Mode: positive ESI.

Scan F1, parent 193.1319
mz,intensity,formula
135.0442,100,
86.0964,94,C5H12N+
70.0654,71,C4H8N+
84.0808,48,C5H10N+
58.0656,32,C3H8N+
116.0707,31,
72.0810,27,C4H10N+
161.0594,25,
110.0713,21,
133.0648,20,
69.0701,17,C5H9+
175.1195,17,C9H16N2Na+
129.1022,16,C6H13N2O+
112.0869,13,
105.0698,11,C8H9+
136.0495,7,
107.0503,7,
130.0878,7,
156.0788,6,
55.0550,6,C4H7+
91.0550,6,C7H7+
60.0564,6,
109.9601,6,
107.9611,5,
87.1006,5,
138.0674,5,
84.0448,4,C4H6NO+
152.0725,3,
149.0615,3,
136.0772,3,
128.0717,3,
147.1146,3,
71.0691,3,
93.0706,2,
95.0500,2,
135.0813,2,
ID: Likely formula C9H18N2O ([M+Na]+, ion C9H18N2NaO+). Another ion of the same compound would help confirm this. Confidence 0.77. RT = 103 s

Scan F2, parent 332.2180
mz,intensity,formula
173.1286,100,C8H17N2O2+
201.1237,28,C9H17N2O3+
187.1443,26,C9H19N2O2+
86.0965,25,C5H12N+
72.0810,21,C4H10N+
101.0710,19,C4H9N2O+
70.0654,13,C4H8N+
74.0602,12,C3H8NO+
174.1324,11,
129.1023,10,C6H13N2O+
159.0915,8,C10H11N2+
128.1071,8,C7H14NO+
120.0809,7,C8H10N+
84.0444,6,C4H6NO+
157.1335,6,C8H17N2O+
132.0810,6,C9H10N+
116.0708,6,C5H10NO2+
84.0808,6,C5H10N+
170.0601,5,C11H8NO+
187.1107,5,C13H15O+
215.1389,5,C10H19N2O3+
132.1021,5,C6H14NO2+
110.0714,4,
187.0895,4,
136.0759,3,
316.1284,3,
130.0653,3,
188.1479,3,
56.0499,3,
216.1137,3,
130.0880,3,
202.1270,3,
231.1705,3,
137.0601,3,
143.1180,3,
244.1077,3,
ID: Likely formula C15H29N3O5 ([M+H]+, ion C15H30N3O5+). Confidence 0.95. RT = 104 s.
Candidates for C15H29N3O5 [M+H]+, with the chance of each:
- 0.20 Thr-Val-Leu, CC(C)CC(NC(=O)C(NC(=O)C(N)C(C)O)C(C)C)C(=O)O
- 0.14 Thr-Val-Ile, CCC(C)C(NC(=O)C(NC(=O)C(N)C(C)O)C(C)C)C(=O)O
- 0.66 other

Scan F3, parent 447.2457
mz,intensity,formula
86.0964,100,C5H12N+
72.0810,89,C4H10N+
201.1236,44,C9H17N2O3+
219.1338,32,C9H19N2O4+
229.1181,31,C10H17N2O4+
70.0654,23,C4H8N+
132.1021,21,C6H14NO2+
147.1129,19,C6H15N2O2+
233.1494,14,C10H21N2O4+
173.1286,14,C8H17N2O2+
130.0865,13,C6H12NO2+
102.0550,12,C4H8NO2+
74.0602,12,C3H8NO+
215.1387,11,C10H19N2O3+
215.1027,10,C9H15N2O4+
104.0529,9,
84.0808,9,C5H10N+
116.0706,9,C5H10NO2+
84.0444,9,C4H6NO+
249.1592,8,C14H21N2O2+
187.1105,8,
60.0448,8,C2H6NO+
183.1156,8,C14H15+
136.0760,8,C8H10NO+
169.0973,8,C8H13N2O2+
129.1023,7,C6H13N2O+
120.0663,6,C4H10NO3+
316.1512,6,C13H22N3O6+
277.1950,6,
87.1005,5,
73.0844,5,
173.0922,5,C7H13N2O3+
330.1646,5,C14H24N3O6+
87.0553,5,C3H7N2O+
230.1219,5,
120.0823,5,
ID: Best ion formula, uncertain: C19H35N4O8+. Confidence 0.63. RT = 105 s

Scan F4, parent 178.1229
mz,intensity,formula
178.1227,100,C11H16NO+ precursor
119.0492,54,C8H7O+
72.0810,39,C4H10N+
84.0808,36,C5H10N+
110.0713,28,
70.0654,26,C4H8N+
86.0964,25,C5H12N+
133.0286,22,
123.0441,20,
58.0655,19,C3H8N+
147.0442,16,
151.0391,16,
91.0540,15,C7H7+
133.0648,14,C9H9O+
129.1023,11,
120.0808,10,C8H10N+
88.0215,10,
105.0699,8,C8H9+
55.0548,7,C4H7+
147.1146,6,
130.0878,6,
120.0541,6,
135.0456,5,
119.0868,5,C9H11+
134.0983,5,
174.9873,4,
69.0706,4,C5H9+
56.0502,4,C3H6N+
172.9544,4,
161.0610,3,
137.0609,3,
155.9756,3,
151.0768,2,
134.0615,2,
67.0549,2,
136.0776,2,
ID: Likely formula C11H15NO ([M+H]+, ion C11H16NO+). Confidence 0.83. RT = 106 s.
Candidates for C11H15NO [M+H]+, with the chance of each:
- 0.15 (3,3-dimethyl-2H-1-benzofuran-2-yl)methanamine, CC1(C)c2ccccc2OC1CN
- 0.11 1-methyl-3-(phenoxymethyl)azetidine, CN1CC(COc2ccccc2)C1
- 0.08 N-methyl-2-(phenoxymethyl)cyclopropan-1-amine, CNC1CC1COc1ccccc1
- 0.66 other

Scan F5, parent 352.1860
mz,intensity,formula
86.0965,100,C5H12N+
143.1180,47,C7H15N2O+
182.0813,32,C9H12NO3+
136.0759,25,C8H10NO+
171.1128,16,C8H15N2O2+
165.0547,14,C9H9O3+
70.0654,13,C4H8N+
239.1024,13,C11H15N2O4+
72.0810,10,C4H10N+
75.0555,6,C2H7N2O+
87.0997,6,
120.0808,6,C8H10N+
84.0807,6,C5H10N+
193.0975,5,C10H13N2O2+
129.1025,5,C6H13N2O+
84.0444,4,C4H6NO+
110.0714,4,C5H8N3+
144.1218,4,
69.0702,4,
102.0550,4,
183.0853,3,
74.0603,3,
116.0709,3,
130.0866,2,
240.1057,2,
137.0795,2,
60.0449,2,
172.1170,2,
ID: [M+H]+ of C17H25N3O5; a weak lead is Gly-Ile-Tyr, CCC(C)C(NC(=O)CN)C(=O)NC(Cc1ccc(O)cc1)C(=O)O or something close to it. Confidence 0.51. RT = 107 s.
Candidates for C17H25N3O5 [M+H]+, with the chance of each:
- 0.07 Gly-Leu-Tyr, CC(C)CC(NC(=O)CN)C(=O)NC(Cc1ccc(O)cc1)C(=O)O
- 0.06 Gly-Ile-Tyr, CCC(C)C(NC(=O)CN)C(=O)NC(Cc1ccc(O)cc1)C(=O)O
- 0.06 Ile-Gly-Tyr, CCC(C)C(N)C(=O)NCC(=O)NC(Cc1ccc(O)cc1)C(=O)O
- 0.05 Leu-Gly-Tyr, CC(C)CC(N)C(=O)NCC(=O)NC(Cc1ccc(O)cc1)C(=O)O
- 0.76 other

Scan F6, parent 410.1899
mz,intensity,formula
86.0965,100,C5H12N+
136.0759,57,C8H10NO+
229.1182,23,C10H17N2O4+
201.1237,23,C9H17N2O3+
70.0654,20,C4H8N+
72.0810,16,C4H10N+
182.0815,16,C9H12NO3+
265.1179,15,C13H17N2O4+
183.1130,14,C9H15N2O2+
120.0809,11,C8H10N+
165.0547,10,C9H9O3+
110.0714,9,C5H8N3+
129.1024,9,C6H13N2O+
297.1071,8,C13H17N2O6+
293.1122,8,C14H17N2O5+
87.0998,8,
84.0445,7,C4H6NO+
84.0809,6,C5H10N+
215.1391,6,C10H19N2O3+
213.1234,6,C10H17N2O3+
116.0707,5,C5H10NO2+
137.0796,5,
102.0551,5,C4H8NO2+
69.0702,5,C5H9+
202.0864,4,C12H12NO2+
74.0603,4,C3H8NO+
118.0865,4,
88.0393,4,
251.1068,3,
202.1273,3,
151.0389,3,
325.2016,3,
266.1214,3,
279.1016,3,
228.1348,3,
262.0702,2,
ID: [M+H]+ of C19H27N3O7; a weak lead is Ile-Asp-Tyr, CCC(C)C(N)C(=O)NC(CC(=O)O)C(=O)NC(Cc1ccc(O)cc1)C(=O)O or something close to it. Class: Polypeptides. Confidence 0.52. RT = 108 s.
Candidates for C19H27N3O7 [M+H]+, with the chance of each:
- 0.37 Ile-Asp-Tyr, CCC(C)C(N)C(=O)NC(CC(=O)O)C(=O)NC(Cc1ccc(O)cc1)C(=O)O
- 0.08 Leu-Asp-Tyr, CC(C)CC(N)C(=O)NC(CC(=O)O)C(=O)NC(Cc1ccc(O)cc1)C(=O)O
- 0.55 other

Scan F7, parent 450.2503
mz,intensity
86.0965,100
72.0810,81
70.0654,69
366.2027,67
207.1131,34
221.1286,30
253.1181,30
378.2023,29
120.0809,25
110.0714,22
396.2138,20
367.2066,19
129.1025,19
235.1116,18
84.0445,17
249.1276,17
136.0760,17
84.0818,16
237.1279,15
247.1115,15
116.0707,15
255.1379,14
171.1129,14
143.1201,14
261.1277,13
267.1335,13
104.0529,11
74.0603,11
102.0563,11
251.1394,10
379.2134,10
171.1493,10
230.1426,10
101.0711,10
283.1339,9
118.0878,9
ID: Small ions: 120.0809 C8H10N+, 116.0707 C5H10NO2+, 102.0563 C4H8NO2+, 101.0711 C4H9N2O+, 86.0965 C5H12N+, 84.0818 C5H10N+, 84.0445 C4H6NO+, 74.0603 C3H8NO+, 72.0810 C4H10N+, 70.0654 C4H8N+. Ranked ion formulas (unconfirmed): C25H32N5O3+ 0.15. RT = 110 s

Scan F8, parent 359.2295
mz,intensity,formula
86.0964,100,C5H12N+
242.1497,22,C11H20N3O3+
131.1181,18,C6H15N2O+
228.1341,14,C10H18N3O3+
183.1130,9,C9H15N2O2+
72.0810,9,C4H10N+
229.1179,8,C10H17N2O4+
225.1233,8,C11H17N2O3+
87.0997,6,
118.0863,5,C5H12NO2+
70.0654,5,C4H8N+
246.1444,5,C10H20N3O4+
132.1021,4,C6H14NO2+
84.0444,4,
208.0969,4,
110.0713,4,
243.1537,3,
69.0701,3,
197.1289,2,
ID: [M+H]+ of C16H30N4O5; a weak lead is Ile-Gln-Val, CCC(C)C(N)C(=O)NC(CCC(N)=O)C(=O)NC(C(=O)O)C(C)C or something close to it. Confidence 0.52. RT = 110 s.
Candidates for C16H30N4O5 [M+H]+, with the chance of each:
- 0.38 Ile-Gln-Val, CCC(C)C(N)C(=O)NC(CCC(N)=O)C(=O)NC(C(=O)O)C(C)C
- 0.11 Leu-Gln-Val, CC(C)CC(N)C(=O)NC(CCC(N)=O)C(=O)NC(C(=O)O)C(C)C
- 0.51 other

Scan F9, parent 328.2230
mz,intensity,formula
70.0654,100,C4H8N+
120.0809,90,C8H10N+
215.1391,79,C10H19N2O3+
116.0707,73,C5H10NO2+
86.0965,65,C5H12N+
72.0810,45,C4H10N+
185.1651,34,C10H21N2O+
229.1545,31,C11H21N2O3+
328.2227,13,C16H30N3O4+ precursor
213.1600,12,C11H21N2O2+
216.1424,11,
183.1494,10,C10H19N2O+
211.1442,9,C11H19N2O2+
84.0809,8,C5H10N+
182.0815,8,C9H12NO3+
169.1336,7,C9H17N2O+
136.0760,7,C8H10NO+
121.0843,6,
197.1286,6,C10H17N2O2+
110.0714,5,C5H8N3+
129.1023,5,C6H13N2O+
230.1578,5,
186.1685,4,
71.0687,4,
187.1443,4,C9H19N2O2+
117.0742,4,
165.0547,4,
84.0445,3,
87.0997,3,
130.0863,3,
74.0602,3,
73.0843,3,
265.1577,3,
214.1633,2,
98.0601,2,
101.0709,2,
ID: Likely formula C16H29N3O4 ([M+H]+, ion C16H30N3O4+). Confidence 1.00. RT = 111 s.
Candidates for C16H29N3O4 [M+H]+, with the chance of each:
- 0.09 Ile-Val-Pro, CCC(C)C(N)C(=O)NC(C(=O)N1CCCC1C(=O)O)C(C)C
- 0.07 Ile-Pro-Val, CCC(C)C(N)C(=O)N1CCCC1C(=O)NC(C(=O)O)C(C)C
- 0.03 Val-Ile-Pro, CCC(C)C(NC(=O)C(N)C(C)C)C(=O)N1CCCC1C(=O)O
- 0.81 other

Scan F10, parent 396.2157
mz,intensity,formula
187.1444,100,C9H19N2O2+
86.0965,54,C5H12N+
215.1391,30,C10H19N2O3+
101.0710,15,C4H9N2O+
74.0603,15,C3H8NO+
70.0654,13,C4H8N+
182.0814,13,C9H12NO3+
188.1479,11,
136.0759,11,C8H10NO+
142.1228,10,C8H16NO+
72.0810,10,C4H10N+
120.0810,7,C8H10N+
123.0440,7,C7H7O2+
283.1282,7,C13H19N2O5+
149.0599,7,C9H9O2+
343.1648,7,C19H23N2O4+
110.0714,6,C5H8N3+
84.0445,6,C4H6NO+
150.0915,6,C9H12NO+
143.1176,6,C7H15N2O+
165.0547,6,C9H9O3+
216.1425,4,
87.0998,4,
203.1029,4,
129.1025,3,
84.0808,3,
56.0499,3,
121.0647,3,
169.1333,3,
116.0707,3,
186.1121,3,
152.1070,3,
102.0549,2,
156.0765,2,
147.0442,2,
121.0842,2,
ID: Likely formula C19H29N3O6 ([M+H]+, ion C19H30N3O6+). Confidence 0.99. RT = 112 s.
Candidates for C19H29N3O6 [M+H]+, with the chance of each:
- 0.05 Leu-Thr-Tyr, CC(C)CC(N)C(=O)NC(C(=O)NC(Cc1ccc(O)cc1)C(=O)O)C(C)O
- 0.03 Thr-Ile-Tyr, CCC(C)C(NC(=O)C(N)C(C)O)C(=O)NC(Cc1ccc(O)cc1)C(=O)O
- 0.03 Ile-Thr-Tyr, CCC(C)C(N)C(=O)NC(C(=O)NC(Cc1ccc(O)cc1)C(=O)O)C(C)O
- 0.89 other

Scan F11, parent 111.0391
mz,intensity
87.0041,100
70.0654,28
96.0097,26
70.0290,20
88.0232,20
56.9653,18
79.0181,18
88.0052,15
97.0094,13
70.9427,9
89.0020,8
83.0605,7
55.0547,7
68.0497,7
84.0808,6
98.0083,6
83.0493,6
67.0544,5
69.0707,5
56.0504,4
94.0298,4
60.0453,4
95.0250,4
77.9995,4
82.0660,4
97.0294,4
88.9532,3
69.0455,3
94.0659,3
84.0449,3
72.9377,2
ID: No annotation. RT = 112 s

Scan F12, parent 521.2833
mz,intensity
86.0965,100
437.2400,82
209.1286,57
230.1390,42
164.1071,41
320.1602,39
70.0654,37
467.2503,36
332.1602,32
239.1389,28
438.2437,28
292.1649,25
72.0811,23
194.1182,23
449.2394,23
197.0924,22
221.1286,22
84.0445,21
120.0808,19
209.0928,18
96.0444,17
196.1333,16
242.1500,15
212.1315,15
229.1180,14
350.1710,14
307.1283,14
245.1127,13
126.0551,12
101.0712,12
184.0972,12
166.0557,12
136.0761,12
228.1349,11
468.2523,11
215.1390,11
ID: Mass differences fit 3 H2O to 467.2503. Small ions: 120.0808 C8H10N+, 101.0712 C4H9N2O+, 86.0965 C5H12N+, 84.0445 C4H6NO+, 72.0811 C4H10N+, 70.0654 C4H8N+. RT = 113 s

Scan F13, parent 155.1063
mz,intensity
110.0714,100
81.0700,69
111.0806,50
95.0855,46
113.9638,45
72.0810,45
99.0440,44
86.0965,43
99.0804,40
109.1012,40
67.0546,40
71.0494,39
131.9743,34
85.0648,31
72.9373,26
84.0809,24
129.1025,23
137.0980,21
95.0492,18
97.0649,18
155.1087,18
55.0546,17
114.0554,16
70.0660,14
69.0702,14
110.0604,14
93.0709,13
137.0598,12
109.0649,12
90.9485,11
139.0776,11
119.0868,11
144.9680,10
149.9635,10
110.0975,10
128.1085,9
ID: Mass differences fit CH2O2 to 109.1012, C2H6O to 109.0649, C4H8 to 99.0440, C2H4O2 to 95.0855. Small ions: 110.0975 C7H12N+, 109.1012 C8H13+, 95.0855 C7H11+, 93.0709 C7H9+, 86.0965 C5H12N+, 84.0809 C5H10N+, 81.0700 C6H9+, 69.0702 C5H9+, 67.0546 C5H7+, 55.0546 C4H7+. RT = 115 s

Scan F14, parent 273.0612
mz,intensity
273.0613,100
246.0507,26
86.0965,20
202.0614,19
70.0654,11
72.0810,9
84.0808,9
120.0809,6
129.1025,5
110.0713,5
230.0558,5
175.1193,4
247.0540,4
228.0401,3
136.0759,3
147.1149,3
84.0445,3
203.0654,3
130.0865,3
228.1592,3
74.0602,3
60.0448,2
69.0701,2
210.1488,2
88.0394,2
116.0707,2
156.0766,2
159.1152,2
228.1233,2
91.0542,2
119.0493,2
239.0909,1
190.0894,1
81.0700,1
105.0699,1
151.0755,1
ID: Likely formula C12H8N4O4 ([M+H]+, ion C12H9N4O4+). RT = 116 s

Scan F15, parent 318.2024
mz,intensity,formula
86.0965,100,C5H12N+
159.1127,98,C7H15N2O2+
72.0810,77,C4H10N+
173.1287,55,C8H17N2O2+
143.1181,46,C7H15N2O+
70.0654,42,C4H8N+
187.1079,41,C8H15N2O3+
85.0397,32,C3H5N2O+
127.0867,29,C6H11N2O+
219.1339,28,C9H19N2O4+
201.1237,23,C9H17N2O3+
132.1021,21,C6H14NO2+
150.0584,21,
120.0809,18,C8H10N+
116.0706,16,C5H10NO2+
60.0448,15,C2H6NO+
84.0808,15,C5H10N+
110.0714,15,C5H8N3+
113.0710,15,C5H9N2O+
155.0816,13,C7H11N2O2+
136.0760,13,C8H10NO+
129.1023,12,C6H13N2O+
104.0528,11,
87.0553,10,C3H7N2O+
171.1129,10,C8H15N2O2+
132.0293,10,C4H6NO4+
205.1182,9,C8H17N2O4+
160.1164,8,
114.0914,8,C6H12NO+
161.0740,7,
84.0444,7,C4H6NO+
147.1128,7,C6H15N2O2+
130.0865,7,C6H12NO2+
133.0321,6,
118.0863,6,C5H12NO2+
174.1332,5,
ID: [M+H]+ of C14H27N3O5; a weak lead is Ser-Val-Leu, CC(C)CC(NC(=O)C(NC(=O)C(N)CO)C(C)C)C(=O)O or something close to it. Confidence 0.51. RT = 116 s.
Candidates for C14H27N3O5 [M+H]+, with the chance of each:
- 0.20 Ser-Val-Ile, CCC(C)C(NC(=O)C(NC(=O)C(N)CO)C(C)C)C(=O)O
- 0.15 Ser-Val-Leu, CC(C)CC(NC(=O)C(NC(=O)C(N)CO)C(C)C)C(=O)O
- 0.07 Ser-Leu-Val, CC(C)CC(NC(=O)C(N)CO)C(=O)NC(C(=O)O)C(C)C
- 0.58 other

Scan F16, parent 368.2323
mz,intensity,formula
110.0714,100,C5H8N3+
251.1507,30,C12H19N4O2+
223.1554,29,C11H19N4O+
86.0965,29,C5H12N+
209.1398,22,C10H17N4O+
72.0810,21,C4H10N+
70.0654,18,C4H8N+
237.1346,16,C11H17N4O2+
368.2290,15,C17H30N5O4+ precursor
85.0397,14,C3H5N2O+
208.1333,14,C12H18NO2+
178.1340,10,C10H16N3+
138.0663,10,C6H8N3O+
136.0759,7,C8H10NO+
120.0810,7,C8H10N+
84.0445,7,C4H6NO+
84.0809,7,C5H10N+
111.0746,7,
164.1185,6,C9H14N3+
156.0771,6,C6H10N3O2+
252.1539,5,
129.1024,5,C6H13N2O+
224.1587,4,
74.0604,4,C3H8NO+
231.1705,4,C11H23N2O3+
130.0865,4,
289.0964,3,
102.0550,3,
289.1882,3,
116.0710,3,
126.0224,3,
210.1434,3,
157.1337,3,
238.1385,3,
60.0448,3,
56.0500,3,
ID: [M+H]+ of C17H29N5O4; a weak lead is CC(C)CC(N)C(=O)NC(Cc1cnc[nH]1)C(=O)NC(C(=O)O)C(C)C or something close to it. Confidence 0.51. RT = 118 s

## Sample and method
Source: Mus musculus
Acquired on: Q-Exactive
Preparation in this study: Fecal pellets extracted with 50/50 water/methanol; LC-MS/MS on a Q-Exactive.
Sample metadata: cage: 6; time: collection 10; setting: In chamber; medium: high-fat diet; extract: 50/50 water/methanol; treatment: intermittent hypoxia (IHH); genotype: LDLR knockout; dose: 6 weeks; latitude and longitude as deposited: 32.84 N, 117.26 W; material: feces
Study: Mouse Fecal Metabolites
